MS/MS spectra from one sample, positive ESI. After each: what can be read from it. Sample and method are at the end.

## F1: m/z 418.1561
291.071[379](C11H15O9+) 258.120[1000] 229.093[137](C10H15NO5+•)
203.055[225](C8H11O6+) 185.044[555](C8H9O5+) 184.083[326]
163.060[628](C6H11O5+) 147.029[371](C5H7O5+) 145.050[398](C6H9O4+)
129.055[274](C6H9O3+) 127.039[794](C6H7O3+) 119.034[124](C4H7O4+)
115.039[376](C5H7O3+) 97.029[550](C5H5O2+) 93.055[128](C3H9O3+)
91.039[420](C3H7O3+) 86.035[203] 85.029[464](C4H5O2+)
73.028[269](C3H5O2+) 69.034[196](C4H5O+) 61.029[216](C2H5O2+)
60.056[293]
Interpretation: Ion C14H28NO13+, likely [M+NH4]+ of C14H24O13; structure open. Retention 1.1 min.

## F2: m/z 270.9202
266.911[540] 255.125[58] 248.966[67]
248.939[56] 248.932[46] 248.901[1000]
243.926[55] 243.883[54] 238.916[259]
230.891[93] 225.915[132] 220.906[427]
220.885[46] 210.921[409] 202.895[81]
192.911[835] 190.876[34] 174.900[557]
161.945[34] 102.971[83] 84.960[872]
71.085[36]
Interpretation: Likely inorganic or metal-containing ion. Retention 0.7 min.

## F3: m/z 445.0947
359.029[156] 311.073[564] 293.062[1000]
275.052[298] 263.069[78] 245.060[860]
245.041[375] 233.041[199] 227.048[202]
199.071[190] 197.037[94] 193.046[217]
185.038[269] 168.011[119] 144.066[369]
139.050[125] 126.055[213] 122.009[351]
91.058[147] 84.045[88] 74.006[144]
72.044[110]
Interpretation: Small ions: 144.066 C6H10NO3+, 139.050 C6H7N2O2+, 126.055 C6H8NO2+, 84.045 C4H6NO+, 72.044 C3H6NO+. Formula candidates: C14H25N2O10S2+ (score 0.10, explains 96%). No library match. Retention 1.6 min.

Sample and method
Source given for the study: Cyanobacteria
MS platform: Q Exactive
Preparation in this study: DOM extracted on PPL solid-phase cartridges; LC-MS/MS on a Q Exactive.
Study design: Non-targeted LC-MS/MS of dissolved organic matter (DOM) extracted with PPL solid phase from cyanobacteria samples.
Extract: PPL solid phase extraction
Material: dissolved organic matter PPL extract
Title: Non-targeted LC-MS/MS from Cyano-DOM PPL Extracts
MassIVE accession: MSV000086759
